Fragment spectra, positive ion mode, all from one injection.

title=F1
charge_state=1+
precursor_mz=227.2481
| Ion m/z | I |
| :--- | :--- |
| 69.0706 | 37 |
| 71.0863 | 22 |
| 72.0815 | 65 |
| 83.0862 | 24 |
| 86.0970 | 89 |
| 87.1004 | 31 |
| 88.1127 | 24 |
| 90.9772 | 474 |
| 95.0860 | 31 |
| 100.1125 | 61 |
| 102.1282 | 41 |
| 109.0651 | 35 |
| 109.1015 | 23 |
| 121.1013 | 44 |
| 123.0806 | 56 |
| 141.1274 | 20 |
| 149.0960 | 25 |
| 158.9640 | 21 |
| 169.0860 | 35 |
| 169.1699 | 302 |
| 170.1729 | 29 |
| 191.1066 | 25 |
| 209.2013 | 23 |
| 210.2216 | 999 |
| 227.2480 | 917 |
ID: C14H31N2+; most likely C14H30N2 as [M+H]+. No structure assigned. Retention time: 29.6 min. CE 30.
Fragment ions: 72.0815: C4H10N+ loss of C10H21N | 86.0970: C5H12N+ loss of C9H19N | 100.1125: C6H14N+ loss of C8H17N | 102.1282: C6H16N+ loss of C8H15N | 121.1013: C9H13+ loss of C5H18N2 | 169.1699: C10H21N2+ loss of C4H10 | 210.2216: C14H28N+ loss of NH3 | 227.2480: precursor
Candidates for C14H30N2 [M+H]+, with the chance of each: 0.13 CCCCCC=CCCCNCCCCN | 0.04 CCCCCCCCC=CCNCCCN (in silico) | 0.83 other

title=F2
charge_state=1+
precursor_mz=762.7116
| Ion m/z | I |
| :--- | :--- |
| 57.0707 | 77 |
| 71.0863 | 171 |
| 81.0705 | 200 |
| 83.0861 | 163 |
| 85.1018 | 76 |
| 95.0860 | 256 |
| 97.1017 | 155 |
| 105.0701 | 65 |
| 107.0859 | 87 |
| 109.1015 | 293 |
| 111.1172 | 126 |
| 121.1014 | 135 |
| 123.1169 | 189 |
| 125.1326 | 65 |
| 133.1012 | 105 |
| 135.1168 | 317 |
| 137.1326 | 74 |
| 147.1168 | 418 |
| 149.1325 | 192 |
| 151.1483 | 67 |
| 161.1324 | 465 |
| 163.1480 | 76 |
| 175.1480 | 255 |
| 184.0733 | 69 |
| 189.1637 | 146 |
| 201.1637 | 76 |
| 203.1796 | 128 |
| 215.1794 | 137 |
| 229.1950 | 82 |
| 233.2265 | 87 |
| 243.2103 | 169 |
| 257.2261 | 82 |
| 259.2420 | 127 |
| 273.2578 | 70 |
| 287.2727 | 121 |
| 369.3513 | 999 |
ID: Low-mass fragments fit 163.1480 C12H19+, 161.1324 C12H17+, 151.1483 C11H19+, 149.1325 C11H17+, 147.1168 C11H15+, 137.1326 C10H17+, 135.1168 C10H15+, 133.1012 C10H13+, 125.1326 C9H17+, 123.1169 C9H15+, 121.1014 C9H13+, 111.1172 C8H15+, 109.1015 C8H13+, 107.0859 C8H11+, 105.0701 C8H9+, 97.1017 C7H13+, 95.0860 C7H11+, 85.1018 C6H13+, 83.0861 C6H11+, 81.0705 C6H9+, 71.0863 C5H11+, 57.0707 C4H9+. Retention time: 29.5 min. CE 30.

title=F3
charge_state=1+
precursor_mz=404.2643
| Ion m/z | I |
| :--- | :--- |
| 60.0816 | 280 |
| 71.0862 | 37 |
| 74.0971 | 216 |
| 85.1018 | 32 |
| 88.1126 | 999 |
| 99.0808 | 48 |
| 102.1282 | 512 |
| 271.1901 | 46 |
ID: Tentative formulas, best first: C20H38NO7+, score 0.90. Under C20H38NO7+: main product ions: 271.1901 C15H27O4+, 99.0808 C6H11O+. Retention time: 29.6 min. CE 30.

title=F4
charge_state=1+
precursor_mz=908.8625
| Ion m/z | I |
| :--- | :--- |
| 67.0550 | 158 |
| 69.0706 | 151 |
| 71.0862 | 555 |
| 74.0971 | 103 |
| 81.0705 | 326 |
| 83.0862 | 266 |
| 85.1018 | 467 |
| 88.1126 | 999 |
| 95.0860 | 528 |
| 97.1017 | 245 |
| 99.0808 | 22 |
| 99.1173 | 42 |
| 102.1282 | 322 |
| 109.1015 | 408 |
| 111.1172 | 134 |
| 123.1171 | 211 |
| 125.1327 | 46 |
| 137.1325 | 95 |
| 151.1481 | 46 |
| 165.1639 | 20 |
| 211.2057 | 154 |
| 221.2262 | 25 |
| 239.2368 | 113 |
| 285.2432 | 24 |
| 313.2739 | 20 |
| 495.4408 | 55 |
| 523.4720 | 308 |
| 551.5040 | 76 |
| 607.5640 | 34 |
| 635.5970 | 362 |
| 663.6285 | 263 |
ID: Best ion formula, uncertain: C57H114NO6+. Class: Glycerolipids. Retention time: 29.5 min. CE 30.
Fragment ions: 67.0550: C5H7+ | 69.0706: C5H9+ | 71.0862: C5H11+ | 81.0705: C6H9+ | 83.0862: C6H11+ | 85.1018: C6H13+ | 95.0860: C7H11+ | 97.1017: C7H13+ | 99.1173: C7H15+ | 109.1015: C8H13+ | 111.1172: C8H15+ | 123.1171: C9H15+ | 125.1327: C9H17+ | 137.1325: C10H17+ | 151.1481: C11H19+ | 211.2057: C14H27O+ | 239.2368: C16H31O+ | 495.4408: C31H59O4+ | 523.4720: C33H63O4+ | 551.5040: C35H67O4+ | 635.5970: C41H79O4+ | 663.6285: C43H83O4+

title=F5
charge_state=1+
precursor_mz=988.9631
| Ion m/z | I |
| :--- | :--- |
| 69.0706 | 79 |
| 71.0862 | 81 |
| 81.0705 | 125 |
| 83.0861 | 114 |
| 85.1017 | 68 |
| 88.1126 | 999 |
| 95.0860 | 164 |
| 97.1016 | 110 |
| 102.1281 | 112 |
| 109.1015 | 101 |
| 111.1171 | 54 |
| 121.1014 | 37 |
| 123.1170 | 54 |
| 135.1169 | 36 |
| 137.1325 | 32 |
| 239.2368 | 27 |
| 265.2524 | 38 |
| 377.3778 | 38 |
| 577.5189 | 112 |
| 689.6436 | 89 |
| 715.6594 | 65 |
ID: Low-mass fragments fit 123.1170 C9H15+, 111.1171 C8H15+, 109.1015 C8H13+, 102.1281 C6H16N+, 97.1016 C7H13+, 95.0860 C7H11+, 88.1126 C5H14N+, 85.1017 C6H13+, 83.0861 C6H11+, 81.0705 C6H9+, 71.0862 C5H11+, 69.0706 C5H9+. Retention time: 29.5 min. CE 30.

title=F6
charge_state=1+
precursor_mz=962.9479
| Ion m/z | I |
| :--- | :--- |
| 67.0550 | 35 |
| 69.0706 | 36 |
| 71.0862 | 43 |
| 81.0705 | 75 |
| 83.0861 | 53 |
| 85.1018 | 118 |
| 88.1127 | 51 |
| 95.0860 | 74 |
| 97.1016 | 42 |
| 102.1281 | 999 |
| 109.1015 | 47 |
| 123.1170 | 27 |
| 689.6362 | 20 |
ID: Low-mass fragments fit 102.1281 C6H16N+, 95.0860 C7H11+, 88.1127 C5H14N+, 85.1018 C6H13+, 83.0861 C6H11+, 81.0705 C6H9+. Retention time: 29.5 min. CE 30.

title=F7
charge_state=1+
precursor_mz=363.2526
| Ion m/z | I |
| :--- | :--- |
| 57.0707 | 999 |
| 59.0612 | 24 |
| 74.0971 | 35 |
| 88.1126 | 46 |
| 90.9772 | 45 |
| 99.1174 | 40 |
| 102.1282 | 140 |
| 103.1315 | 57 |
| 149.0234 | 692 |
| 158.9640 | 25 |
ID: [M+H]+ of C22H34O4; a weak lead is Diheptyl phthalate, CCCCCCCOC(=O)c1ccccc1C(=O)OCCCCCCC or something close to it. Class: Benzene and substituted derivatives. Retention time: 29.5 min. CE 30.
Fragment ions: 57.0707: C4H9+ | 99.1174: C7H15+ | 149.0234: C8H5O3+
Candidates for C22H34O4 [M+H]+, with the chance of each: 0.30 Diisoheptyl phthalate, CC(C)CCCCOC(=O)c1ccccc1C(=O)OCCCCC(C)C | 0.13 Diheptyl phthalate, CCCCCCCOC(=O)c1ccccc1C(=O)OCCCCCCC | 0.08 bis(4,4-dimethylpentyl) benzene-1,2-dicarboxylate, CC(C)(C)CCCOC(=O)c1ccccc1C(=O)OCCCC(C)(C)C | 0.05 bis(2-ethylpentyl) benzene-1,2-dicarboxylate, CCCC(CC)COC(=O)c1ccccc1C(=O)OCC(CC)CCC | 0.05 bis(4-methylhexyl) benzene-1,2-dicarboxylate, CCC(C)CCCOC(=O)c1ccccc1C(=O)OCCCC(C)CC | 0.39 other

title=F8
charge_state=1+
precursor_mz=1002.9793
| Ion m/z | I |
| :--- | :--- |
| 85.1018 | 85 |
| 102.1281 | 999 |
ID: Low-mass fragments fit 102.1281 C6H16N+, 85.1018 C6H13+. Retention time: 29.5 min. CE 30.

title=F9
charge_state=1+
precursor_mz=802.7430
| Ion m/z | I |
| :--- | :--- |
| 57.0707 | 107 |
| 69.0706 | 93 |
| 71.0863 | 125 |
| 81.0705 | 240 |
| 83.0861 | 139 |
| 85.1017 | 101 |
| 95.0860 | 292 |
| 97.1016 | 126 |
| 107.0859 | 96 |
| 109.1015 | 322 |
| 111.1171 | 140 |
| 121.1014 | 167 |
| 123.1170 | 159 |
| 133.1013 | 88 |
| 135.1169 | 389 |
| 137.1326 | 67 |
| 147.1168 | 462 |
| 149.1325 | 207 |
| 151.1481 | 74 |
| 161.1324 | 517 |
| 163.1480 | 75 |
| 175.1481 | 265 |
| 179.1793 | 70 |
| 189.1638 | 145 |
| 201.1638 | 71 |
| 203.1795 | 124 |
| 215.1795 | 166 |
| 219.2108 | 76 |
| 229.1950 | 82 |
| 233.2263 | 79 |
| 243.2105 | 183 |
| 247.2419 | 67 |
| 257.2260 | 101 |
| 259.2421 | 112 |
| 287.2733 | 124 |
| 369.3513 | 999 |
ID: Probably CE 28:4, C55H92O2, as [M+NH4]+. Retention time: 29.6 min. CE 30.
Fragment ions: 57.0707: C4H9+ | 69.0706: C5H9+ | 71.0863: C5H11+ | 81.0705: C6H9+ | 83.0861: C6H11+ | 85.1017: C6H13+ | 95.0860: C7H11+ | 97.1016: C7H13+ | 107.0859: C8H11+ | 109.1015: C8H13+ | 111.1171: C8H15+ | 121.1014: C9H13+ | 123.1170: C9H15+ | 133.1013: C10H13+ | 135.1169: C10H15+ | 137.1326: C10H17+ | 147.1168: C11H15+ | 149.1325: C11H17+ | 151.1481: C11H19+ | 161.1324: C12H17+ | 163.1480: C12H19+ | 175.1481: C13H19+ | 179.1793: C13H23+ | 189.1638: C14H21+ | 201.1638: C15H21+ | 203.1795: C15H23+ | 215.1795: C16H23+ | 219.2108: C16H27+ | 229.1950: C17H25+ | 233.2263: C17H29+ | 243.2105: C18H27+ | 247.2419: C18H31+ | 257.2260: C19H29+ | 259.2421: C19H31+ | 287.2733: C21H35+ | 369.3513: C27H45+

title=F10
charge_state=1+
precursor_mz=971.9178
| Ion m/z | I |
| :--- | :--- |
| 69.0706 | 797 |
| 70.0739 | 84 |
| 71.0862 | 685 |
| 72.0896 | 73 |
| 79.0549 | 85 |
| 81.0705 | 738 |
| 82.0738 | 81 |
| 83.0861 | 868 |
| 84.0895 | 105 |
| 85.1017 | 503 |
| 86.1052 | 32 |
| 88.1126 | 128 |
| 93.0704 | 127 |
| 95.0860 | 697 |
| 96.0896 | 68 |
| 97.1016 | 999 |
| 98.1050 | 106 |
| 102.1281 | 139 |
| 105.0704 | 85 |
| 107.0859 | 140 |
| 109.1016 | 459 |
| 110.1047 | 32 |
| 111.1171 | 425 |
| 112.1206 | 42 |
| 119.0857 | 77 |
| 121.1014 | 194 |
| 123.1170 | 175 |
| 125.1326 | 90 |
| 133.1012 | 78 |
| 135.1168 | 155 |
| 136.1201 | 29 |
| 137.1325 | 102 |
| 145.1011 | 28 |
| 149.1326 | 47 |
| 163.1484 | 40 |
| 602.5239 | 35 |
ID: Low-mass fragments fit 137.1325 C10H17+, 135.1168 C10H15+, 133.1012 C10H13+, 125.1326 C9H17+, 123.1170 C9H15+, 121.1014 C9H13+, 119.0857 C9H11+, 111.1171 C8H15+, 109.1016 C8H13+, 107.0859 C8H11+, 105.0704 C8H9+, 102.1281 C6H16N+, 97.1016 C7H13+, 95.0860 C7H11+, 93.0704 C7H9+, 88.1126 C5H14N+, 85.1017 C6H13+, 83.0861 C6H11+, 81.0705 C6H9+, 79.0549 C6H7+, 71.0862 C5H11+, 69.0706 C5H9+. Retention time: 29.5 min. CE 30.

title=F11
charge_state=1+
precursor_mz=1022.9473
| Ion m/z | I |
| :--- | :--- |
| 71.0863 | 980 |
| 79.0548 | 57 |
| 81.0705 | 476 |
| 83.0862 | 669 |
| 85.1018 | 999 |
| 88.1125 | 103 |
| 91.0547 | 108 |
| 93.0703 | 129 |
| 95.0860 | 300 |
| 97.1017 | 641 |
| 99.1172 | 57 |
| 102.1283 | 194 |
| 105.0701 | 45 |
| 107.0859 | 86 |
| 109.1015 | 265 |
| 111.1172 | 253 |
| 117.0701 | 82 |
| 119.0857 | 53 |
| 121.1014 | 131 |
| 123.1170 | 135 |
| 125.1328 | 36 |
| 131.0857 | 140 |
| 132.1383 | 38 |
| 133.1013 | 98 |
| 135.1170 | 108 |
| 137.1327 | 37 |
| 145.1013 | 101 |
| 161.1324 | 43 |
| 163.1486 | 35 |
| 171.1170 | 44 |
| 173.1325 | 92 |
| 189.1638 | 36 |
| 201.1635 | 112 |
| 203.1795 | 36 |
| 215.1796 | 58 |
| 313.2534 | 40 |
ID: Best ion formula, uncertain: C67H124NO5+. Another ion of the same compound would help confirm this. Retention time: 29.6 min. CE 30.
Fragment ions: 71.0863: C5H11+ | 79.0548: C6H7+ | 81.0705: C6H9+ | 83.0862: C6H11+ | 85.1018: C6H13+ | 88.1125: C5H14N+ | 91.0547: C7H7+ | 93.0703: C7H9+ | 95.0860: C7H11+ | 97.1017: C7H13+ | 99.1172: C7H15+ | 102.1283: C6H16N+ | 105.0701: C8H9+ | 107.0859: C8H11+ | 109.1015: C8H13+ | 111.1172: C8H15+ | 117.0701: C9H9+ | 119.0857: C9H11+ | 121.1014: C9H13+ | 123.1170: C9H15+ | 131.0857: C10H11+ | 133.1013: C10H13+ | 135.1170: C10H15+ | 145.1013: C11H13+ | 161.1324: C12H17+ | 171.1170: C13H15+ | 173.1325: C13H17+ | 201.1635: C15H21+ | 215.1796: C16H23+ | 313.2534: C22H33O+

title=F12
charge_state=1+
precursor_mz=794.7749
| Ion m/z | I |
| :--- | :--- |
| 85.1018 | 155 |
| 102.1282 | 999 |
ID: Low-mass fragments fit 102.1282 C6H16N+, 85.1018 C6H13+. Retention time: 29.5 min. CE 30.

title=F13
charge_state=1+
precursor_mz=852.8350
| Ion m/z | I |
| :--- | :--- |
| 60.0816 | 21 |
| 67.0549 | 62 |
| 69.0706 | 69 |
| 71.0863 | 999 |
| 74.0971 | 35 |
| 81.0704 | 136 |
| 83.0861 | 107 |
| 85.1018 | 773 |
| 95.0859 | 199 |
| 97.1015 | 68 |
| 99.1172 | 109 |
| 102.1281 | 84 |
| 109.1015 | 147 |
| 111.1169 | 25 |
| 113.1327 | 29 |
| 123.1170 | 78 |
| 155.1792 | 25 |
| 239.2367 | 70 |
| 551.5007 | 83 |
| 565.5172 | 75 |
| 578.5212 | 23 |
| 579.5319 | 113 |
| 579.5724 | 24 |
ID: C54H110NO5+; most likely C54H106O5 as [M+NH4]+. No structure assigned. Retention time: 29.6 min. CE 30.
Fragment ions: 67.0549: C5H7+ | 69.0706: C5H9+ | 71.0863: C5H11+ | 81.0704: C6H9+ | 83.0861: C6H11+ | 85.1018: C6H13+ | 95.0859: C7H11+ | 97.1015: C7H13+ | 99.1172: C7H15+ | 109.1015: C8H13+ | 123.1170: C9H15+ | 239.2367: C16H31O+

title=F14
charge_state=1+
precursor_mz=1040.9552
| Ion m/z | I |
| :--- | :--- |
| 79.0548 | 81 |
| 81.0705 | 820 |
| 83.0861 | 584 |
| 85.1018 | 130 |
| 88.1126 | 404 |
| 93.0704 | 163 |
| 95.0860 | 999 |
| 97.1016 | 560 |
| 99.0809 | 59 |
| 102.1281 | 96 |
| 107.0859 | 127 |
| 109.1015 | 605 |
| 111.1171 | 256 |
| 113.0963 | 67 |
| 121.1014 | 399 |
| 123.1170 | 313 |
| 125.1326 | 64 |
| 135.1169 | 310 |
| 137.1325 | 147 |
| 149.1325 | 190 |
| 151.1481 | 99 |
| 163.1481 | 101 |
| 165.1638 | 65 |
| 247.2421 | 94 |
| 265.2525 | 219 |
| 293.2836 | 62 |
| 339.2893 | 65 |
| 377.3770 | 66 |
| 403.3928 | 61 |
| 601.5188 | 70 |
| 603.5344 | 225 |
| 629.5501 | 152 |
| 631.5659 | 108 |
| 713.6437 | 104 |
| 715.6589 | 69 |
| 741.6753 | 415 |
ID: Best ion formula, uncertain: C65H127NNaO6+. Another ion of the same compound would help confirm this. Retention time: 29.5 min. CE 30.
Fragment ions: 79.0548: C6H7+ | 81.0705: C6H9+ | 83.0861: C6H11+ | 85.1018: C6H13+ | 88.1126: C5H14N+ | 93.0704: C7H9+ | 95.0860: C7H11+ | 97.1016: C7H13+ | 99.0809: C6H11O+ | 102.1281: C6H16N+ | 107.0859: C8H11+ | 109.1015: C8H13+ | 111.1171: C8H15+ | 113.0963: C7H13O+ | 121.1014: C9H13+ | 123.1170: C9H15+ | 125.1326: C9H17+ | 135.1169: C10H15+ | 137.1325: C10H17+ | 149.1325: C11H17+ | 151.1481: C11H19+ | 163.1481: C12H19+ | 165.1638: C12H21+ | 247.2421: C18H31+ | 265.2525: C18H33O+ | 293.2836: C20H37O+ | 339.2893: C21H39O3+ | 601.5188: C37H70NaO4+ | 629.5501: C39H74NaO4+ | 713.6437: C45H86NaO4+ | 741.6753: C47H90NaO4+

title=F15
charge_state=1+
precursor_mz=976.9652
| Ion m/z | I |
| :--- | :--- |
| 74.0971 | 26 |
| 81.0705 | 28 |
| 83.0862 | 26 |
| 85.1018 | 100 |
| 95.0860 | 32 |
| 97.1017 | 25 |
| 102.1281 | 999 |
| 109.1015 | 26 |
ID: Low-mass fragments fit 102.1281 C6H16N+, 85.1018 C6H13+. Retention time: 29.5 min. CE 30.

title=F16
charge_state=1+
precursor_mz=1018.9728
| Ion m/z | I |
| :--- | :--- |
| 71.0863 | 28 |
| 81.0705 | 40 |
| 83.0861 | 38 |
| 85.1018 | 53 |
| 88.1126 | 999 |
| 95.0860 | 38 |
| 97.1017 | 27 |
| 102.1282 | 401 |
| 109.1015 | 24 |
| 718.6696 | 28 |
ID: Best ion formula, uncertain: C65H128NO6+. Retention time: 29.5 min. CE 30.
Fragment ions: 81.0705: C6H9+ | 85.1018: C6H13+

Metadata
Sample origin: Homo sapiens
Acquired on: Thermo Q Exactive Orbitrap
Preparation in this study: Cells scraped, lipids extracted with methanol/MTBE/water, upper phase dried; reversed-phase C18 LC on Thermo Q Exactive Orbitrap with positive/negative polarity switching.
Run details: strain: MiaPaCa-2; material: pancreatic cancer cells; extract: methanol/MTBE/water lipid extraction (upper MTBE phase); chromatography: Reversed phase; Cadenza CD-C18 HPLC column (3.0 μm) 2.0 mm i.d. x 150 mm length (Imtakt, CD025)
Study: The effects of cystine limitation stress adaptation (CLSA) to lipidomics changes in pancreatic cancer cells
Accession: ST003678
